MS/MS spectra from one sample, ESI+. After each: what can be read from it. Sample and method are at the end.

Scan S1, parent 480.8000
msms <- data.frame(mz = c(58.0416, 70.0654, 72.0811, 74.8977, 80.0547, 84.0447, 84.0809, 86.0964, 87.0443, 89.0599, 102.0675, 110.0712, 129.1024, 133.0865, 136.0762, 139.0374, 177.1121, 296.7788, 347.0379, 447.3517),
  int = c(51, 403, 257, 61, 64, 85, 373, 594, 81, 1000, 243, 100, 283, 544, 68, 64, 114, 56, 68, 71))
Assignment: Low-mass fragments fit 136.0762 C8H10NO+, 133.0865 C6H13O3+, 129.1024 C6H13N2O+, 110.0712 C5H8N3+, 89.0599 C4H9O2+, 87.0443 C4H7O2+, 86.0964 C5H12N+, 84.0809 C5H10N+, 84.0447 C4H6NO+, 72.0811 C4H10N+, 70.0654 C4H8N+. Commonly read as 133.0865 (polyethylene glycol unit), 89.0599 (polyethylene glycol unit), 86.0964 (leucine or isoleucine immonium), though other structures fit. RT 212 s.

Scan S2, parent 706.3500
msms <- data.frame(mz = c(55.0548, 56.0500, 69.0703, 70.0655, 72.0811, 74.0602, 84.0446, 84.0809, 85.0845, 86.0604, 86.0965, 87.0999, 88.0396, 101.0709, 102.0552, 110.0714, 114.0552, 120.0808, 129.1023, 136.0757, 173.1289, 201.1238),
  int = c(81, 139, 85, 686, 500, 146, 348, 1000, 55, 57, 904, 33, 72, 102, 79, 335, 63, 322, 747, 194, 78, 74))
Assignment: Low-mass fragments fit 173.1289 C8H17N2O2+, 136.0757 C8H10NO+, 129.1023 C6H13N2O+, 120.0808 C8H10N+, 114.0552 C5H8NO2+, 110.0714 C5H8N3+, 102.0552 C4H8NO2+, 101.0709 C4H9N2O+, 88.0396 C3H6NO2+, 86.0965 C5H12N+, 86.0604 C4H8NO+, 84.0809 C5H10N+, 84.0446 C4H6NO+, 74.0602 C3H8NO+, 72.0811 C4H10N+, 70.0655 C4H8N+, 69.0703 C5H9+, 56.0500 C3H6N+, 55.0548 C4H7+. Commonly read as 136.0757 (tyrosine immonium), 120.0808 (phenylalanine immonium), 110.0714 (histidine immonium), though other structures fit. RT 215 s.

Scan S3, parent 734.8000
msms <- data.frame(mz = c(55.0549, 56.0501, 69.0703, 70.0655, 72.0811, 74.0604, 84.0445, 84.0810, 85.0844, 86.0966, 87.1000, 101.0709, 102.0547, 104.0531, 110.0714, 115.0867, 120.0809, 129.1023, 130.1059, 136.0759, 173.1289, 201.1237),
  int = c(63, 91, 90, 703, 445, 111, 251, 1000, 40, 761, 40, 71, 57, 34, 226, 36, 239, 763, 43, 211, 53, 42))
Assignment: Low-mass fragments fit 173.1289 C8H17N2O2+, 136.0759 C8H10NO+, 129.1023 C6H13N2O+, 120.0809 C8H10N+, 110.0714 C5H8N3+, 102.0547 C4H8NO2+, 101.0709 C4H9N2O+, 86.0966 C5H12N+, 84.0810 C5H10N+, 84.0445 C4H6NO+, 74.0604 C3H8NO+, 72.0811 C4H10N+, 70.0655 C4H8N+, 69.0703 C5H9+, 56.0501 C3H6N+, 55.0549 C4H7+. Commonly read as 136.0759 (tyrosine immonium), 120.0809 (phenylalanine immonium), 110.0714 (histidine immonium), though other structures fit. RT 216 s.

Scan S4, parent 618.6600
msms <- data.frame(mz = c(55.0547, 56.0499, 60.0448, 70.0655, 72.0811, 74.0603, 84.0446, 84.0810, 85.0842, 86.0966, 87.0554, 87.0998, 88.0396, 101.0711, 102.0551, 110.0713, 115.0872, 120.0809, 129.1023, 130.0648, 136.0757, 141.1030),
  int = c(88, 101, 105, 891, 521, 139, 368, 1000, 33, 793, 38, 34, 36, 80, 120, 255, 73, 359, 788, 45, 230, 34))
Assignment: Low-mass fragments fit 136.0757 C8H10NO+, 129.1023 C6H13N2O+, 120.0809 C8H10N+, 115.0872 C5H11N2O+, 110.0713 C5H8N3+, 102.0551 C4H8NO2+, 101.0711 C4H9N2O+, 86.0966 C5H12N+, 84.0810 C5H10N+, 84.0446 C4H6NO+, 74.0603 C3H8NO+, 72.0811 C4H10N+, 70.0655 C4H8N+, 60.0448 C2H6NO+, 56.0499 C3H6N+, 55.0547 C4H7+. Commonly read as 136.0757 (tyrosine immonium), 120.0809 (phenylalanine immonium), 110.0713 (histidine immonium), though other structures fit. RT 225 s.

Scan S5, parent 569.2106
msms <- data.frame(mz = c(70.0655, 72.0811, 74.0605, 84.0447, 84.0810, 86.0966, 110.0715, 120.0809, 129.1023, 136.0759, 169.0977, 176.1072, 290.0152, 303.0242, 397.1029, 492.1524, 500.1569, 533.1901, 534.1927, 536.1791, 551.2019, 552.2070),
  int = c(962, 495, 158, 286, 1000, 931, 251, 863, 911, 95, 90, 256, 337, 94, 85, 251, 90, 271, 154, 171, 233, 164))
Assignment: Neutral losses: H2O to 551.2019, 2 H2O to 533.1901. Low-mass fragments fit 169.0977 C8H13N2O2+, 136.0759 C8H10NO+, 129.1023 C6H13N2O+, 120.0809 C8H10N+, 110.0715 C5H8N3+, 86.0966 C5H12N+, 84.0810 C5H10N+, 84.0447 C4H6NO+, 74.0605 C3H8NO+, 72.0811 C4H10N+, 70.0655 C4H8N+. Commonly read as 120.0809 (phenylalanine immonium), 110.0715 (histidine immonium), 86.0966 (leucine or isoleucine immonium), though other structures fit. Candidate ion formulas, none certain: C27H34N2NaO10+ 0.42; C25H29N8O8+ 0.28. RT 227 s.

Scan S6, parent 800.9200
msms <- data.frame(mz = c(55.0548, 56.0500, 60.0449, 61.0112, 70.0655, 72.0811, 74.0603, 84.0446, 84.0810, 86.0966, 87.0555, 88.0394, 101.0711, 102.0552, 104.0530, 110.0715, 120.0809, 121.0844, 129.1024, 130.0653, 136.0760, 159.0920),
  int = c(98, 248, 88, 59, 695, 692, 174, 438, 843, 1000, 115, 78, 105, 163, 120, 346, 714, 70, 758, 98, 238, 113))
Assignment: Low-mass fragments fit 159.0920 C10H11N2+, 136.0760 C8H10NO+, 130.0653 C9H8N+, 129.1024 C6H13N2O+, 120.0809 C8H10N+, 110.0715 C5H8N3+, 102.0552 C4H8NO2+, 101.0711 C4H9N2O+, 88.0394 C3H6NO2+, 87.0555 C3H7N2O+, 86.0966 C5H12N+, 84.0810 C5H10N+, 84.0446 C4H6NO+, 74.0603 C3H8NO+, 72.0811 C4H10N+, 70.0655 C4H8N+, 60.0449 C2H6NO+, 56.0500 C3H6N+, 55.0548 C4H7+. Commonly read as 136.0760 (tyrosine immonium), 120.0809 (phenylalanine immonium), 110.0715 (histidine immonium), though other structures fit. RT 239 s.

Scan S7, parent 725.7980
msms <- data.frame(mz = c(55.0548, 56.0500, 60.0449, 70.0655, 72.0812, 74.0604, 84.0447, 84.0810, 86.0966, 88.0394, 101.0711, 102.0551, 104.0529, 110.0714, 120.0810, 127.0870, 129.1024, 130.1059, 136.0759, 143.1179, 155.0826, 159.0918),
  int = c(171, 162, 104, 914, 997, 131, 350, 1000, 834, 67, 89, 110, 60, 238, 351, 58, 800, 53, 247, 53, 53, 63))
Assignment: Low-mass fragments fit 159.0918 C10H11N2+, 143.1179 C7H15N2O+, 136.0759 C8H10NO+, 129.1024 C6H13N2O+, 127.0870 C6H11N2O+, 120.0810 C8H10N+, 110.0714 C5H8N3+, 102.0551 C4H8NO2+, 101.0711 C4H9N2O+, 88.0394 C3H6NO2+, 86.0966 C5H12N+, 84.0810 C5H10N+, 84.0447 C4H6NO+, 74.0604 C3H8NO+, 72.0812 C4H10N+, 70.0655 C4H8N+, 60.0449 C2H6NO+, 56.0500 C3H6N+, 55.0548 C4H7+. Commonly read as 136.0759 (tyrosine immonium), 120.0810 (phenylalanine immonium), 110.0714 (histidine immonium), though other structures fit. RT 240 s.

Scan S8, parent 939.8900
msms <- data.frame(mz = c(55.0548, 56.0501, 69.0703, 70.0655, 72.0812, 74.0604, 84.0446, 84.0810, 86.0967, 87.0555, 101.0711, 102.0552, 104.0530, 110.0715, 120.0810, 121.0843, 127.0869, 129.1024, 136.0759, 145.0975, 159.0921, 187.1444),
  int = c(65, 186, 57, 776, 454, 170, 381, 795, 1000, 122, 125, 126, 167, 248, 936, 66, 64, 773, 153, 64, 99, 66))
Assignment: Low-mass fragments fit 159.0921 C10H11N2+, 145.0975 C6H13N2O2+, 136.0759 C8H10NO+, 129.1024 C6H13N2O+, 127.0869 C6H11N2O+, 120.0810 C8H10N+, 110.0715 C5H8N3+, 102.0552 C4H8NO2+, 101.0711 C4H9N2O+, 87.0555 C3H7N2O+, 86.0967 C5H12N+, 84.0810 C5H10N+, 84.0446 C4H6NO+, 74.0604 C3H8NO+, 72.0812 C4H10N+, 70.0655 C4H8N+, 69.0703 C5H9+, 56.0501 C3H6N+, 55.0548 C4H7+. Commonly read as 136.0759 (tyrosine immonium), 120.0810 (phenylalanine immonium), 110.0715 (histidine immonium), though other structures fit. RT 245 s.

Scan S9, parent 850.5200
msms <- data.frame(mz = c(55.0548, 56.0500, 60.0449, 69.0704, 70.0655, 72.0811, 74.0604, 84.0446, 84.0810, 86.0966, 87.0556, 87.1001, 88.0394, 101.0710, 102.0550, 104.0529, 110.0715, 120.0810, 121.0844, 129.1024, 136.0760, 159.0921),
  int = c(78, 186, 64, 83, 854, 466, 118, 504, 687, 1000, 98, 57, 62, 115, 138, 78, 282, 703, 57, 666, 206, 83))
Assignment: Low-mass fragments fit 159.0921 C10H11N2+, 136.0760 C8H10NO+, 129.1024 C6H13N2O+, 120.0810 C8H10N+, 110.0715 C5H8N3+, 102.0550 C4H8NO2+, 101.0710 C4H9N2O+, 88.0394 C3H6NO2+, 87.0556 C3H7N2O+, 86.0966 C5H12N+, 84.0810 C5H10N+, 84.0446 C4H6NO+, 74.0604 C3H8NO+, 72.0811 C4H10N+, 70.0655 C4H8N+, 69.0704 C5H9+, 60.0449 C2H6NO+, 56.0500 C3H6N+, 55.0548 C4H7+. Commonly read as 136.0760 (tyrosine immonium), 120.0810 (phenylalanine immonium), 110.0715 (histidine immonium), though other structures fit. RT 251 s.

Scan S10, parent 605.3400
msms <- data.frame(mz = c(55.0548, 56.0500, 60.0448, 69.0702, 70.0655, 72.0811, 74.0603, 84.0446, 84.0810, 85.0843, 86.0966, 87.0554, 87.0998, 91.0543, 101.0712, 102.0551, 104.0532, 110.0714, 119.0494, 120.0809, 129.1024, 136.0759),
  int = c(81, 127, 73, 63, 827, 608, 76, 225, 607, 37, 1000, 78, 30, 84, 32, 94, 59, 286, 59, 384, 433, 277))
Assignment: Ion formula probably C30H50N2NaO9+. Another ion of the same compound would help confirm this. RT 264 s.
Annotated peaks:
  136.0759: C8H10NO+
  129.1024: C6H13N2O+
  120.0809: C8H10N+
  119.0494: C8H7O+
  102.0551: C4H8NO2+
  91.0543: C7H7+
  87.0554: C3H7N2O+
  86.0966: C5H12N+
  84.0810: C5H10N+
  84.0446: C4H6NO+
  74.0603: C3H8NO+
  72.0811: C4H10N+
  70.0655: C4H8N+
  69.0702: C5H9+
  60.0448: C2H6NO+
  56.0500: C3H6N+
  55.0548: C4H7+

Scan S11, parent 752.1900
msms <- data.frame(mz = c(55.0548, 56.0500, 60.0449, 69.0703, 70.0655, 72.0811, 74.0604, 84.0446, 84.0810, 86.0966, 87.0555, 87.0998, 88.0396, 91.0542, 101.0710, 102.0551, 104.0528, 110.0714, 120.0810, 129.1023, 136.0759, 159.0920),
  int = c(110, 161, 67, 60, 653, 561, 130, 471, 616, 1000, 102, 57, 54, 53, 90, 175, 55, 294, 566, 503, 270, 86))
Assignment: Low-mass fragments fit 159.0920 C10H11N2+, 136.0759 C8H10NO+, 129.1023 C6H13N2O+, 120.0810 C8H10N+, 110.0714 C5H8N3+, 102.0551 C4H8NO2+, 101.0710 C4H9N2O+, 91.0542 C7H7+, 88.0396 C3H6NO2+, 87.0555 C3H7N2O+, 86.0966 C5H12N+, 84.0810 C5H10N+, 84.0446 C4H6NO+, 74.0604 C3H8NO+, 72.0811 C4H10N+, 70.0655 C4H8N+, 69.0703 C5H9+, 60.0449 C2H6NO+, 56.0500 C3H6N+, 55.0548 C4H7+. Commonly read as 136.0759 (tyrosine immonium), 120.0810 (phenylalanine immonium), 110.0714 (histidine immonium), though other structures fit. RT 270 s.

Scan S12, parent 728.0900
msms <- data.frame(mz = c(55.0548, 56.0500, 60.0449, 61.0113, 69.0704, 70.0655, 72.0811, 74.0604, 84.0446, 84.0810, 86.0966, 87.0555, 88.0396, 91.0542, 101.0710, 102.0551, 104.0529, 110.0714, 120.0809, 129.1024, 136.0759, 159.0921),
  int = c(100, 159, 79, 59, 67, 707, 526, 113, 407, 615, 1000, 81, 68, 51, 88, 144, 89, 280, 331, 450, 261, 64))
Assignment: Low-mass fragments fit 159.0921 C10H11N2+, 136.0759 C8H10NO+, 129.1024 C6H13N2O+, 120.0809 C8H10N+, 110.0714 C5H8N3+, 102.0551 C4H8NO2+, 101.0710 C4H9N2O+, 91.0542 C7H7+, 88.0396 C3H6NO2+, 87.0555 C3H7N2O+, 86.0966 C5H12N+, 84.0810 C5H10N+, 84.0446 C4H6NO+, 74.0604 C3H8NO+, 72.0811 C4H10N+, 70.0655 C4H8N+, 69.0704 C5H9+, 60.0449 C2H6NO+, 56.0500 C3H6N+, 55.0548 C4H7+. Commonly read as 136.0759 (tyrosine immonium), 120.0809 (phenylalanine immonium), 110.0714 (histidine immonium), though other structures fit. RT 274 s.

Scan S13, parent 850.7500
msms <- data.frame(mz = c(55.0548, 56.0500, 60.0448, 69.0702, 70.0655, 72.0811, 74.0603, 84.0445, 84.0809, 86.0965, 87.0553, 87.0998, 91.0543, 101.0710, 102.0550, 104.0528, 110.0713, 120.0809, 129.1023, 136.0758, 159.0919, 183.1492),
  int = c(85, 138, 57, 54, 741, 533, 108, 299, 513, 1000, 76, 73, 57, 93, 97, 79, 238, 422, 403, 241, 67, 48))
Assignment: Low-mass fragments fit 159.0919 C10H11N2+, 136.0758 C8H10NO+, 129.1023 C6H13N2O+, 120.0809 C8H10N+, 110.0713 C5H8N3+, 102.0550 C4H8NO2+, 101.0710 C4H9N2O+, 91.0543 C7H7+, 87.0553 C3H7N2O+, 86.0965 C5H12N+, 84.0809 C5H10N+, 84.0445 C4H6NO+, 74.0603 C3H8NO+, 72.0811 C4H10N+, 70.0655 C4H8N+, 69.0702 C5H9+, 60.0448 C2H6NO+, 56.0500 C3H6N+, 55.0548 C4H7+. Commonly read as 136.0758 (tyrosine immonium), 120.0809 (phenylalanine immonium), 110.0713 (histidine immonium), though other structures fit. RT 283 s.

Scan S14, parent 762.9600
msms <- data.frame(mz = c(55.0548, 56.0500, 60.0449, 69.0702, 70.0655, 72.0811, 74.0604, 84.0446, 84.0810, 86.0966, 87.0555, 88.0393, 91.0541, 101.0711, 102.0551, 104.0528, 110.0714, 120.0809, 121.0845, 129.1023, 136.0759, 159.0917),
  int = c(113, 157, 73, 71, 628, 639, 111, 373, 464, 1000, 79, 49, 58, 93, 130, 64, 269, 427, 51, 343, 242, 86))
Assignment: Low-mass fragments fit 159.0917 C10H11N2+, 136.0759 C8H10NO+, 129.1023 C6H13N2O+, 120.0809 C8H10N+, 110.0714 C5H8N3+, 102.0551 C4H8NO2+, 101.0711 C4H9N2O+, 91.0541 C7H7+, 87.0555 C3H7N2O+, 86.0966 C5H12N+, 84.0810 C5H10N+, 84.0446 C4H6NO+, 74.0604 C3H8NO+, 72.0811 C4H10N+, 70.0655 C4H8N+, 69.0702 C5H9+, 60.0449 C2H6NO+, 56.0500 C3H6N+, 55.0548 C4H7+. Commonly read as 136.0759 (tyrosine immonium), 120.0809 (phenylalanine immonium), 110.0714 (histidine immonium), though other structures fit. RT 289 s.

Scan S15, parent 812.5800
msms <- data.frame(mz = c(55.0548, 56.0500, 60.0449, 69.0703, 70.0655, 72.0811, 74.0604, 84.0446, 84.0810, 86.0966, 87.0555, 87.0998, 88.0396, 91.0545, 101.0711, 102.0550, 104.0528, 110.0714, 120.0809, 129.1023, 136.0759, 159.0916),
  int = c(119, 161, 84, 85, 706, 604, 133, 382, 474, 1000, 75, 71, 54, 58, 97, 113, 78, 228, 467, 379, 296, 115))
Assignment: Low-mass fragments fit 159.0916 C10H11N2+, 136.0759 C8H10NO+, 129.1023 C6H13N2O+, 120.0809 C8H10N+, 110.0714 C5H8N3+, 102.0550 C4H8NO2+, 101.0711 C4H9N2O+, 91.0545 C7H7+, 88.0396 C3H6NO2+, 87.0555 C3H7N2O+, 86.0966 C5H12N+, 84.0810 C5H10N+, 84.0446 C4H6NO+, 74.0604 C3H8NO+, 72.0811 C4H10N+, 70.0655 C4H8N+, 69.0703 C5H9+, 60.0449 C2H6NO+, 56.0500 C3H6N+, 55.0548 C4H7+. Commonly read as 136.0759 (tyrosine immonium), 120.0809 (phenylalanine immonium), 110.0714 (histidine immonium), though other structures fit. RT 291 s.

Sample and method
Species: Mus musculus
Acquired on: Q Exactive
This injection: method: reverse phase C18, positive ESI, Q Exactive; material: jejunum; extract: methanol-water (1:1)
Title: ABX 3D Mouse Plates 1-16
